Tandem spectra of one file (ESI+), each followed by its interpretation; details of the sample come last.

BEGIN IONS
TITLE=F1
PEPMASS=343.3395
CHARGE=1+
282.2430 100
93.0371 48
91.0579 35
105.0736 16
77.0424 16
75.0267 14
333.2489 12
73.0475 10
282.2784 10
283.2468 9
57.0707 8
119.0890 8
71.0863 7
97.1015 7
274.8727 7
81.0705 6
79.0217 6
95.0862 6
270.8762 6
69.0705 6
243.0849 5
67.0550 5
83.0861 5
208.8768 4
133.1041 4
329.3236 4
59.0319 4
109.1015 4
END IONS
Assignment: Low-mass fragments fit 97.1015 C7H13+, 95.0862 C7H11+, 81.0705 C6H9+, 71.0863 C5H11+, 57.0707 C4H9+. tR 41.2 min.

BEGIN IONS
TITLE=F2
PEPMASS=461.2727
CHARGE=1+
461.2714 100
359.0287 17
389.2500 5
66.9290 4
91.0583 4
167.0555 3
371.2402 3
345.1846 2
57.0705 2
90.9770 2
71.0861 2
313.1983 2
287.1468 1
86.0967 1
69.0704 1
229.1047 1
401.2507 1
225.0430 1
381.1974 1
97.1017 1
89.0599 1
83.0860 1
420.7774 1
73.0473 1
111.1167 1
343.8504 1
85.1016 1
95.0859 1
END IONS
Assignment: Best ion formula, uncertain: C21H42NaO9+. The call may need more than this one scan. tR 41.2 min.

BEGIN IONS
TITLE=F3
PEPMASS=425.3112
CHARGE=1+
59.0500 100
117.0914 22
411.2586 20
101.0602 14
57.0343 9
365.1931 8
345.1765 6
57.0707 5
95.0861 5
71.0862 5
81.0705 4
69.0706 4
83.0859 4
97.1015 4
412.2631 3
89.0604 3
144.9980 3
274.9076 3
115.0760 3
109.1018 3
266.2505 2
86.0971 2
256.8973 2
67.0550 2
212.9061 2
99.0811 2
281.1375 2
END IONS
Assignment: Likely PPG (7), CC(O)COC(C)COC(C)COC(C)COC(C)COC(C)COC(C)CO or a close isomer (C21H44O8, [M+H]+). Class: Organooxygen compounds. tR 41.2 min.
Chance of each structure for C21H44O8 [M+H]+: PPG (7), CC(O)COC(C)COC(C)COC(C)COC(C)COC(C)COC(C)CO: 0.33; CC(O)COCC(C)OCC(C)OCC(C)OCC(C)OCC(C)OCC(C)O: 0.06; other: 0.61

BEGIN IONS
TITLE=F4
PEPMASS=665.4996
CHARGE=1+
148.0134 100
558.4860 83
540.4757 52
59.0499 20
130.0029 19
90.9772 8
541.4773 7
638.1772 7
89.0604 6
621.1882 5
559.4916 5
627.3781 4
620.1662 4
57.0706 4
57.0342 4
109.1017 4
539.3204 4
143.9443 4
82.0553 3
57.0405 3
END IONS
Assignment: Ion C36H71N2NaO5P+, likely [M+Na]+ of C36H71N2O5P; structure open. This ion alone may not settle the call. tR 41.2 min.

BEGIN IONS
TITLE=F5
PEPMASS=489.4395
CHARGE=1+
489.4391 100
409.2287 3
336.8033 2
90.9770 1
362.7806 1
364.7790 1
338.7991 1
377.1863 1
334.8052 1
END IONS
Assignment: Composition C29H58N2NaO2+; not identified further. This ion alone may not settle the call. tR 41.2 min.

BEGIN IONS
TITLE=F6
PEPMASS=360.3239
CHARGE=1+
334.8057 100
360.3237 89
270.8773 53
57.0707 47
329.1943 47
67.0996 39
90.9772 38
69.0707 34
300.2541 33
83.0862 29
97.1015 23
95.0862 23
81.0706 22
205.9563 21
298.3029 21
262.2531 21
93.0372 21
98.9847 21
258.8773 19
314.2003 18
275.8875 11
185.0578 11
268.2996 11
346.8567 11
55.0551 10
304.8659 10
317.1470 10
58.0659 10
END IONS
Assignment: Best ion formula, uncertain: C22H43NNaO+. This ion alone may not settle the call. tR 41.2 min.

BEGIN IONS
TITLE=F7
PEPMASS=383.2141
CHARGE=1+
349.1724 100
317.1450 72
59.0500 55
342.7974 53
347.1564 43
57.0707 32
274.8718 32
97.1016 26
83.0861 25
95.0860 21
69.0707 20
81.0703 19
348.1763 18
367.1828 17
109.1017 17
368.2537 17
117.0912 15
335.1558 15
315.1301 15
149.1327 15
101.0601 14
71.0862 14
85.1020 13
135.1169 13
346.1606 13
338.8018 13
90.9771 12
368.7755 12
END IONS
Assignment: Low-mass fragments fit 97.1016 C7H13+, 95.0860 C7H11+, 83.0861 C6H11+, 81.0703 C6H9+, 69.0707 C5H9+. tR 41.2 min.

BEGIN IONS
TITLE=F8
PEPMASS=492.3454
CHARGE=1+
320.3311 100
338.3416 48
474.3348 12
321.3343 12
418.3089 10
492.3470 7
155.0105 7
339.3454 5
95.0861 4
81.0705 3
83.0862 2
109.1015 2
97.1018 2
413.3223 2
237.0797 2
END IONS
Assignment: Probably LPE O-20:2, C25H50NO6P, as [M+H]+. tR 41.2 min.

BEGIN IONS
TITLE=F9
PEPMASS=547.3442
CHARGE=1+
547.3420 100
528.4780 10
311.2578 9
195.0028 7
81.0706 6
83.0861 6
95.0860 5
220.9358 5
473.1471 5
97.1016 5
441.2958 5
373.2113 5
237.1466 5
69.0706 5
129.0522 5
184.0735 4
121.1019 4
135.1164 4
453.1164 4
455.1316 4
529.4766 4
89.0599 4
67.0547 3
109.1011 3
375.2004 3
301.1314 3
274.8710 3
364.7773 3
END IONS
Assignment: Low-mass fragments fit 97.1016 C7H13+, 95.0860 C7H11+, 83.0861 C6H11+, 81.0706 C6H9+, 69.0706 C5H9+. tR 41.2 min.

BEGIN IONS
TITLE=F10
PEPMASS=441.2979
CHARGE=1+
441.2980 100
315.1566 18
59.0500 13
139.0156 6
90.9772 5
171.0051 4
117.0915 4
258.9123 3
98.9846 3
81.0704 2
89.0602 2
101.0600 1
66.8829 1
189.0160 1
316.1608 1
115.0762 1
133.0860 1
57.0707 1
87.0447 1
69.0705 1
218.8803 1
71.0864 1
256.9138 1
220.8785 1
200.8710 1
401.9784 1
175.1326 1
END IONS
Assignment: Tentatively Diisononyl phthalate, CC(C)CCCCCCOC(=O)c1ccccc1C(=O)OCCCCCCC(C)C or a related isomer (C26H42O4, [M+Na]+). tR 41.2 min.
Chance of each structure for C26H42O4 [M+Na]+: Diisononyl phthalate, CC(C)CCCCCCOC(=O)c1ccccc1C(=O)OCCCCCCC(C)C: 0.56; Dinonyl phthalate, CCCCCCCCCOC(=O)c1ccccc1C(=O)OCCCCCCCCC: 0.08; Bis(3,5,5-trimethylhexyl) phthalate, CC(CCOC(=O)c1ccccc1C(=O)OCCC(C)CC(C)(C)C)CC(C)(C)C: 0.07; other: 0.29

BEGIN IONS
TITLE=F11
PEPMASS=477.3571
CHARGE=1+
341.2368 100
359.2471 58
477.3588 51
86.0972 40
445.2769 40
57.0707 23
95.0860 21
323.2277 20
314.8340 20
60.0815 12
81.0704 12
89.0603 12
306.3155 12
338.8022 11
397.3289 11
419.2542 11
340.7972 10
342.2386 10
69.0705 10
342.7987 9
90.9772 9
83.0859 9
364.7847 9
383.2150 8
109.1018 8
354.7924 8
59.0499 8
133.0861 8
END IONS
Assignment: Low-mass fragments fit 95.0860 C7H11+, 89.0603 C4H9O2+, 86.0972 C5H12N+, 81.0704 C6H9+, 60.0815 C3H10N+. Commonly read as 86.0972 (leucine or isoleucine immonium), though other structures fit. tR 41.2 min.

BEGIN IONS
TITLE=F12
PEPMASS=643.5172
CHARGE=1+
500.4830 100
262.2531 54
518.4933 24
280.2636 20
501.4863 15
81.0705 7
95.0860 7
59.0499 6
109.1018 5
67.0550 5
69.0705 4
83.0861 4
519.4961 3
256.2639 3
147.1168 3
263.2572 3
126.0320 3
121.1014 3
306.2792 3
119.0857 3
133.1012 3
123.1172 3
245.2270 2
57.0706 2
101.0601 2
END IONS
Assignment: Tentatively CCCCCCCCCC=CCCC=CC(O)C(COP(=O)(O)CCN)NC(=O)CCCCCCCCCCCCCCC or a related isomer (C36H71N2O5P, [M+H]+). tR 41.2 min.
Chance of each structure for C36H71N2O5P [M+H]+: CCCCCCCCCC=CCCC=CC(O)C(COP(=O)(O)CCN)NC(=O)CCCCCCCCCCCCCCC: 0.38; other: 0.62

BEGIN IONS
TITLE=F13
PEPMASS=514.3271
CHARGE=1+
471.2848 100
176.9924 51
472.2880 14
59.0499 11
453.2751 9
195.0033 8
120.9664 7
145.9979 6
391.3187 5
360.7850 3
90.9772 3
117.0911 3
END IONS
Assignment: Probably LPE O-20:2, C25H50NO6P, as [M+Na]+. tR 41.2 min.

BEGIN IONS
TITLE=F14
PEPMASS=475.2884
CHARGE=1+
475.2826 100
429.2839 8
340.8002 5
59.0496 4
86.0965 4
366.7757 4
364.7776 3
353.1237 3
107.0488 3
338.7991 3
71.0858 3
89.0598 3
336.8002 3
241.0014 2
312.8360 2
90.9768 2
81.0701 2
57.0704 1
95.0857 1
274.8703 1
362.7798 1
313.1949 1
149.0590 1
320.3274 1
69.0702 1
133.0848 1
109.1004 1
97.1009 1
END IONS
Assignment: Mass differences fit CH2O2 to 429.2839. Low-mass fragments fit 89.0598 C4H9O2+, 86.0965 C5H12N+, 81.0701 C6H9+, 71.0858 C5H11+, 59.0496 C3H7O+. Commonly read as 89.0598 (polyethylene glycol unit), 86.0965 (leucine or isoleucine immonium), though other structures fit. tR 41.2 min.

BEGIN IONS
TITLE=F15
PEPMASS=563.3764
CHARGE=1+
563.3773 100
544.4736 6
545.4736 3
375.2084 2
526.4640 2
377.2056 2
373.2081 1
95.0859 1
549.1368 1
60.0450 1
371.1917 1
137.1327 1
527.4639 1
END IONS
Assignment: Composition C27H56NaO10+; not identified further. This ion alone may not settle the call. tR 41.2 min.

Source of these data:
Source: Bathymodiolus puteoserpentis
Mass spectrometer: Q Exactive
Preparation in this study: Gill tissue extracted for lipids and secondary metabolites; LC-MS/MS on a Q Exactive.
Material: gill tissue
Title: Bathymodiolus comp
